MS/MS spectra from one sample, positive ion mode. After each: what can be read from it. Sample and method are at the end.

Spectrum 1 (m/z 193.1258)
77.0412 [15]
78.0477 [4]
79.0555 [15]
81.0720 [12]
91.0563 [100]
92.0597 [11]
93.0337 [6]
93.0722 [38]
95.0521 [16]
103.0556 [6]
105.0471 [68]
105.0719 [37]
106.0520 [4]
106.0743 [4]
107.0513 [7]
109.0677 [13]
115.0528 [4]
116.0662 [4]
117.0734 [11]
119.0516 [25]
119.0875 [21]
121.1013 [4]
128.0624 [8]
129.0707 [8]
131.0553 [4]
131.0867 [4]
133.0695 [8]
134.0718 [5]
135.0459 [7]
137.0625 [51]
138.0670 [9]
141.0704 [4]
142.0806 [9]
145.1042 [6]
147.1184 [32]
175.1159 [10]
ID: Precursor loses H2O to 175.1159, C4H8 to 137.0625. Small ions: 93.0722 C7H9+, 81.0720 C6H9+, 79.0555 C6H7+. No confident formula. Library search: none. tR 5.9 min.

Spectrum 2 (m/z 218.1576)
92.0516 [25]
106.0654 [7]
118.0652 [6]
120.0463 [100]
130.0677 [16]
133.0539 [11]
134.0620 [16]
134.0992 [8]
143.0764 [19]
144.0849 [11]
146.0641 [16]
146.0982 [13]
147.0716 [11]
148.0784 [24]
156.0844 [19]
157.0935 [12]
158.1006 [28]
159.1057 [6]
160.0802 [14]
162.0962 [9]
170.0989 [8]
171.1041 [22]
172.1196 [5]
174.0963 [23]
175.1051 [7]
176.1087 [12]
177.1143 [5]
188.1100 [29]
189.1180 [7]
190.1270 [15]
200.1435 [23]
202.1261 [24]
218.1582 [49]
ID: Ion formula C14H20NO+; adduct and structure open. This scan alone may not settle the call. Estimated probability 0.97. tR 6.2 min.
Fragment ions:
- 202.1261 C13H16NO+ (loss of CH4)
- 200.1435 C14H18N+ (loss of H2O)
- 188.1100 C12H14NO+ (loss of C2H6)
- 176.1087 C11H14NO+ (loss of C3H6)
- 170.0989 C12H12N+ (loss of C2H8O)
- 148.0784 C9H10NO+ (loss of C5H10)
- 146.0982 C10H12N+ (loss of C4H8O)
- 134.0620 C8H8NO+ (loss of C6H12)
- 130.0677 C9H8N+ (loss of C5H12O)
- 120.0463 C7H6NO+ (loss of C7H14)
- 118.0652 C8H8N+
- 106.0654 C7H8N+
- 92.0516 C6H6N+

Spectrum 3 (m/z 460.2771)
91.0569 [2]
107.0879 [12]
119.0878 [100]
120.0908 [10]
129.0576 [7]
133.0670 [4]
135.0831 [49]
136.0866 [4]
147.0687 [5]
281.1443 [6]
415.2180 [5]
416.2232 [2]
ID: Ion formula probably C21H44NNaO6P+. This ion alone may not settle the call. Estimated probability 0.67. tR 6.3 min.
Fragment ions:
- 135.0831 C9H11O+
- 133.0670 C9H9O+
- 119.0878 C9H11+
- 107.0879 C8H11+

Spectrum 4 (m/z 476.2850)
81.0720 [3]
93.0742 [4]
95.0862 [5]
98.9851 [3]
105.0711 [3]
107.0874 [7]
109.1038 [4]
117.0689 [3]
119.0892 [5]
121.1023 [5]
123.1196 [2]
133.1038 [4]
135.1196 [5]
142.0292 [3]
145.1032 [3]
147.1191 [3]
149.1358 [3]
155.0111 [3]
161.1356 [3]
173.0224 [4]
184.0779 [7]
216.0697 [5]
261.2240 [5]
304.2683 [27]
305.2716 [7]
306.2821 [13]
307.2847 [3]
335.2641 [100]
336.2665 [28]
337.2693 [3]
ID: Ion formula probably C23H43NO7P+. This scan alone may not settle the call. Estimated probability 0.69. tR 6.5 min.
Fragment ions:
- 306.2821 C20H36NO+
- 304.2683 C20H34NO+
- 261.2240 C18H29O+
- 184.0779 C12H10NO+
- 133.1038 C10H13+
- 121.1023 C9H13+
- 107.0874 C8H11+
- 95.0862 C7H11+

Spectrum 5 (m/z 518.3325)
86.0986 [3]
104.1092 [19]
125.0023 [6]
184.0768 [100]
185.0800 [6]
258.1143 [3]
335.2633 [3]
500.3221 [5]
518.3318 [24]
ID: Ion C26H49NO7P+, likely [M+H]+ of C26H48NO7P; structure open. Class: Glycerophospholipids. Estimated probability 0.89. tR 6.5 min.
Fragment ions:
- 518.3318 C26H49NO7P+ precursor
- 500.3221 C26H47NO6P+ (loss of H2O)
- 184.0768 C12H10NO+
- 125.0023 C2H6O4P+
- 104.1092 C5H14NO+

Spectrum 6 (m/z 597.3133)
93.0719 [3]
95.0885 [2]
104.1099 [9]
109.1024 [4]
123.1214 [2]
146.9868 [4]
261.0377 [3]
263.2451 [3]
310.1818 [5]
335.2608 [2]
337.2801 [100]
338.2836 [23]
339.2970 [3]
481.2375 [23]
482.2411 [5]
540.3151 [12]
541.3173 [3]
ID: Ion formula C27H50O12P+; adduct and structure open. tR 6.5 min.

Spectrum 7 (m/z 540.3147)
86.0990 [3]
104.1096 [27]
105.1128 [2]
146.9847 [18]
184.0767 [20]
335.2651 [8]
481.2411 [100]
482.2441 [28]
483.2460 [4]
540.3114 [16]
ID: Probably LPC 18:3, C26H48NO7P, as [M+Na]+. This scan alone may not settle the call. Estimated probability 0.82. tR 6.5 min.
Fragment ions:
- 540.3114 C26H48NNaO7P+ precursor
- 481.2411 C23H39NaO7P+ (loss of C3H9N)
- 184.0767 C12H10NO+
- 146.9847 C4H4O4P+

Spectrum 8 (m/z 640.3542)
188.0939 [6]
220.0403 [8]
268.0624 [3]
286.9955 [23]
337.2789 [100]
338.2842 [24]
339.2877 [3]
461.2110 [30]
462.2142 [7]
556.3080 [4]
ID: Ion C29H55NO12P+, likely [M+H]+ of C29H54NO12P; structure open. This scan alone may not settle the call. Estimated probability 0.76. tR 6.5 min.
Fragment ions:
- 286.9955 C10H8O8P+
- 188.0939 C8H14NO4+
Possible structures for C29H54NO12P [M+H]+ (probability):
- 0.14 CCCCCC=CCC=CCCCCCCCC(=O)OC(CO)COP(=O)(O)OCCNCC1(O)OCC(O)C(O)C1O
- 0.13 CCCCCC=CCC=CCCCCCCCC(=O)OCC(O)COP(=O)(O)OCCNCC1(O)OCC(O)C(O)C1O
- 0.73 other

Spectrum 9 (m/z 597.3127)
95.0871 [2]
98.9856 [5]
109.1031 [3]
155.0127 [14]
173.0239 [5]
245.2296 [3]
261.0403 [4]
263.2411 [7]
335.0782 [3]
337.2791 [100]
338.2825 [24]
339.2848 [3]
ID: A weak lead: LPI 18:2, C27H49O12P, [M+H]+. This scan alone may not settle the call. Estimated probability 0.55. tR 6.6 min.
Fragment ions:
- 337.2791 C21H37O3+
- 263.2411 C18H31O+
- 98.9856 H4O4P+

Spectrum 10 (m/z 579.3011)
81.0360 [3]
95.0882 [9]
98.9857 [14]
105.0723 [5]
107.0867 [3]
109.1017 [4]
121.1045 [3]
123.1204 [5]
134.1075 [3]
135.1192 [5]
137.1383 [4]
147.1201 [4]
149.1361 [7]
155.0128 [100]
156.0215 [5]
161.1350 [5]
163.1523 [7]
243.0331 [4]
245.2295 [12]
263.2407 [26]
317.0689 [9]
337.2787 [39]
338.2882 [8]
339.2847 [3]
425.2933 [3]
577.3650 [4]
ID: A weak lead: LPI 18:2, C27H49O12P, [M+H-H2O]+. Estimated probability 0.66. tR 6.6 min.
Fragment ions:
- 337.2787 C21H37O3+
- 317.0689 C16H13O7+
- 263.2407 C18H31O+
- 245.2295 C18H29+
- 161.1350 C12H17+
- 135.1192 C10H15+
- 109.1017 C8H13+
- 105.0723 C8H9+
- 98.9857 H4O4P+

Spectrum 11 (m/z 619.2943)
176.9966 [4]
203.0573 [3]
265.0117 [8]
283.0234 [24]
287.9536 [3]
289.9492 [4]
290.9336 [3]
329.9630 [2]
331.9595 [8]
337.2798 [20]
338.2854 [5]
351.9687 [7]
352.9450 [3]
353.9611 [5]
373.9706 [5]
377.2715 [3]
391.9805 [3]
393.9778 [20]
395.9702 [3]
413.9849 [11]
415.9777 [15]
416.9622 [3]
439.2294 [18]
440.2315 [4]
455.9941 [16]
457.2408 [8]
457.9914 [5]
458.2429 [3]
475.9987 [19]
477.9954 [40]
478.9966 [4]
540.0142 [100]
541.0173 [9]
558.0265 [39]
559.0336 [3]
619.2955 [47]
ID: Ion formula probably C27H49NaO12P+. This scan alone may not settle the call. Much of the strong signal is not assigned to this ion. tR 6.6 min.

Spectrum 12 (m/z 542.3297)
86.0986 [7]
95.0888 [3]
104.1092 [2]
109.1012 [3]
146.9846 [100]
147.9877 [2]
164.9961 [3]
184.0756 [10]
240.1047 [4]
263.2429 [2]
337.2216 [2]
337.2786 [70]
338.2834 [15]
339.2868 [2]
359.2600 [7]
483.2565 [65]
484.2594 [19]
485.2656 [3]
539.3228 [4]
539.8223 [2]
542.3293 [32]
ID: Ion C26H50NNaO7P+, likely [M+Na]+ of C26H50NO7P; structure open. Estimated probability 1.00. tR 6.7 min.
Fragment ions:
- 542.3293 C26H50NNaO7P+ precursor
- 483.2565 C23H41NaO7P+ (loss of C3H9N)
- 146.9846 C4H4O4P+
- 86.0986 C5H12N+

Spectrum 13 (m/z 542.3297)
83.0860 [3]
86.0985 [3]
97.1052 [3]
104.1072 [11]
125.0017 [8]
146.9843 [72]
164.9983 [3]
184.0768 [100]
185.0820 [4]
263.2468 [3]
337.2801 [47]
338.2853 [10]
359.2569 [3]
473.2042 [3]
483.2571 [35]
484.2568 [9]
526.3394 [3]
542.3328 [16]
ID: Ion formula probably C26H50NNaO7P+. Class: Glycerophospholipids. Estimated probability 0.87. tR 6.7 min.
Fragment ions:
- 184.0768 C12H10NO+
- 104.1072 C5H14NO+

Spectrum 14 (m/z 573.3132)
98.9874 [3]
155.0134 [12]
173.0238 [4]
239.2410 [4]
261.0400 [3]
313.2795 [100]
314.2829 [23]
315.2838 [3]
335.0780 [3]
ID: Ion formula C25H50O12P+; adduct and structure open. Much of the strong signal is not assigned to this ion. tR 6.7 min.

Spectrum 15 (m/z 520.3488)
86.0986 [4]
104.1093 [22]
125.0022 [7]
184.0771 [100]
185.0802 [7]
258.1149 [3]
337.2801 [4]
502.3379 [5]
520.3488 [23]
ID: Ion C26H51NO7P+, likely [M+H]+ of C26H50NO7P; structure open. Class: Glycerophospholipids. Estimated probability 0.98. tR 6.8 min.
Fragment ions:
- 520.3488 C26H51NO7P+ precursor
- 502.3379 C26H49NO6P+ (loss of H2O)
- 184.0771 C12H10NO+
- 125.0022 C2H6O4P+
- 104.1093 C5H14NO+
- 86.0986 C5H12N+

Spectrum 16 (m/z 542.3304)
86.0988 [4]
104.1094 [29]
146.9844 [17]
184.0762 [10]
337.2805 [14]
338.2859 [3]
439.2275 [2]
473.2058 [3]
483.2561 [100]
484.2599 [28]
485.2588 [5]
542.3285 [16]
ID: Ion C26H50NNaO7P+, likely [M+Na]+ of C26H50NO7P; structure open. This scan alone may not settle the call. Estimated probability 0.90. tR 6.8 min.
Fragment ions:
- 483.2561 C23H41NaO7P+ (loss of C3H9N)
- 104.1094 C5H14NO+

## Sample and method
Source given for the study: food metagenome
Instrument: maXis
Method: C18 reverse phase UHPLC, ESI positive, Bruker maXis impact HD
Material: Infant_formula_NFS
Extract: ethanol-water (19:1)
Setting: solid material, frozen
Project: GFOP - Food - Beverage - Data set 1
